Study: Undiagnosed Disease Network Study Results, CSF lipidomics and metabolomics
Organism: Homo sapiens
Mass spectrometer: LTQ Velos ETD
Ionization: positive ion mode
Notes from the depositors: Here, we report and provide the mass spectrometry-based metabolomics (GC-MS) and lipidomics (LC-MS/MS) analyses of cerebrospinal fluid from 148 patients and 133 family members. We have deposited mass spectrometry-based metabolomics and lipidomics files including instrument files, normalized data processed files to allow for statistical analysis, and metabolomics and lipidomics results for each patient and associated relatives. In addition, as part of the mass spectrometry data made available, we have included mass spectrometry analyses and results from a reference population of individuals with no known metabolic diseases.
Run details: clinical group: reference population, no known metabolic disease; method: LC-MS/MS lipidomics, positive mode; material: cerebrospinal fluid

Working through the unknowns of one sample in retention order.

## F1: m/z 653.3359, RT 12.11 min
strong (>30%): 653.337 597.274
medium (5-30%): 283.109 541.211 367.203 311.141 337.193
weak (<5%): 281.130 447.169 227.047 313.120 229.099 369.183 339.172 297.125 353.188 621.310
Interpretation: Losses from the precursor: C4H8 to 597.274. Candidate ion formulas, none certain: C34H55O8P2+ (100% of fragment height). If right, neutral C34H54O8P2, [M+H]+. Under C34H55O8P2+: assigned ions: 597.274 C30H47O8P2+, 541.211 C26H39O8P2+, 367.203 C20H32O4P+, 283.109 C14H20O4P+.

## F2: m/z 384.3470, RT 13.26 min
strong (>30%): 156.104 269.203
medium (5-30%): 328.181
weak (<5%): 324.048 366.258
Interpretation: Ion formula C23H46NO3+; adduct and structure open. A better scan would help confirm this.

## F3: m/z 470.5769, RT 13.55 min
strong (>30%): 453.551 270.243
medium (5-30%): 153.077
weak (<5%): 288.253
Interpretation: Losses from the precursor: NH3 to 453.551. By mass alone: 153.077 C6H9N4O+.

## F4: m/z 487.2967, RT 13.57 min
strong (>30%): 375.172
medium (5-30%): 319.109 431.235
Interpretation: Losses from the precursor: C4H8 to 431.235. Assigned ions: 431.235 C25H36O4P+, 375.172 C21H28O4P+, 319.109 C17H20O4P+. Tentatively CC(C)(C)c1cc2c(c(C(C)(C)C)c1)OP(=O)(O)Oc1c(cc(C(C)(C)C)cc1C(C)(C)C)C2 (C29H43O4P, [M+H]+). Estimated probability 0.54.
Ranked candidates for C29H43O4P [M+H]+: 0.54 CC(C)(C)c1cc2c(c(C(C)(C)C)c1)OP(=O)(O)Oc1c(cc(C(C)(C)C)cc1C(C)(C)C)C2; 0.04 CC(C)(C)c1ccc2c(C(C)(C)C)c1Cc1c(C(C)(C)C)ccc(c1C(C)(C)C)OP(=O)(O)O2; 0.04 COP1(=O)Oc2c(cc(C(C)(C)C)cc2C(C)(C)C)-c2cc(C(C)(C)C)cc(C(C)(C)C)c2O1; 0.04 CC(C)(C)c1cc2c(c(C(C)(C)C)c1)Cc1c(cc(C(C)(C)C)cc1C(C)(C)C)OP(=O)(O)O2; 0.34 other

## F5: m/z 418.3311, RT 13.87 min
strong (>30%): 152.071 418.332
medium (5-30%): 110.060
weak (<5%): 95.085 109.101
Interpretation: Main product ions: 152.071 C8H10NO2+, 110.060 C6H8NO+, 95.085 C7H11+. [M+H]+ of C26H43NO3; a weak lead is (4-acetamidophenyl) octadecanoate, CCCCCCCCCCCCCCCCCC(=O)Oc1ccc(NC(C)=O)cc1 or something close to it. Estimated probability 0.66.
Ranked candidates for C26H43NO3 [M+H]+: 0.66 (4-acetamidophenyl) octadecanoate, CCCCCCCCCCCCCCCCCC(=O)Oc1ccc(NC(C)=O)cc1; 0.34 other

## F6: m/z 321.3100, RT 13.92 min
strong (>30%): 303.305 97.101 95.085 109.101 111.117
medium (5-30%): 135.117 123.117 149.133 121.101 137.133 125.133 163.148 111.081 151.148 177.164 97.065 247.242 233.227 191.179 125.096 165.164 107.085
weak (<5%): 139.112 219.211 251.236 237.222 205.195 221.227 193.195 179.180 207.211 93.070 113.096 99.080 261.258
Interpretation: By mass alone: 121.101 C9H13+, 111.117 C8H15+, 109.101 C8H13+, 97.101 C7H13+, 95.085 C7H11+.

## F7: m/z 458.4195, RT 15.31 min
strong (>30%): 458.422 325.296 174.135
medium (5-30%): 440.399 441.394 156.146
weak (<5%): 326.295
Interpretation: Losses from the precursor: NH3 to 441.394. Best ion formula, uncertain: C27H56NO4+.

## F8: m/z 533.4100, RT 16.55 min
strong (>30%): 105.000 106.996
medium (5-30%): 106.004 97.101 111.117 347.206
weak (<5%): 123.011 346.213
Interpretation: By mass alone: 111.117 C8H15+, 97.101 C7H13+.

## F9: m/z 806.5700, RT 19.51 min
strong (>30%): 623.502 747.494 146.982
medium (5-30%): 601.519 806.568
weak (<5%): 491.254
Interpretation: Likely the lipid PC 36:3 (C44H82NO8P, [M+Na]+). Estimated probability 0.83.

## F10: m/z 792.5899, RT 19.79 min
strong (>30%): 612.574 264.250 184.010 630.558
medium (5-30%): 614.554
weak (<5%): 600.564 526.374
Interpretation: Tentatively the lipid PC 38:4 (C46H84NO8P, [M+H-H2O]+). A better scan would help confirm this. Estimated probability 0.67.

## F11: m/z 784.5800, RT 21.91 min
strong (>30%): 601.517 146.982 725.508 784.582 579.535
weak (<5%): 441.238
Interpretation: Losses from the precursor: C3H9N to 725.508. Best ion formula, uncertain: C42H84NNaO8P+. Class: Glycerophospholipids. Estimated probability 0.63.

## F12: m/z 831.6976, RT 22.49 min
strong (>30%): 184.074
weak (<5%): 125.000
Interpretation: Ion C47H96N2O7P+, likely [M+H]+ of C47H95N2O7P; structure open. Estimated probability 0.85.

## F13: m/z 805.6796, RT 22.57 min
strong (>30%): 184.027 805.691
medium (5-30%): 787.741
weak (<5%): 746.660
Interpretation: Best ion formula, uncertain: C45H94N2O7P+. A better scan would help confirm this.

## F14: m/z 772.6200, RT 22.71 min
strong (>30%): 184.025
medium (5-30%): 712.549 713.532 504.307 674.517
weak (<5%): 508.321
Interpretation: Ion formula C44H87NO7P+; adduct and structure open. A better scan would help confirm this.

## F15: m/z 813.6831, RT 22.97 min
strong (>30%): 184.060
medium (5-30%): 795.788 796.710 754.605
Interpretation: Ion formula C47H94N2O6P+; adduct and structure open. A better scan would help confirm this.

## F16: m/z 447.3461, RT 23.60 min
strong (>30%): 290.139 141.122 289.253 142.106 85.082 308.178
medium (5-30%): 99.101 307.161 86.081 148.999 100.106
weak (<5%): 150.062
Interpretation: Best ion formula, uncertain: C28H47O4+. Some main peaks are unassigned, so the spectrum may be mixed.
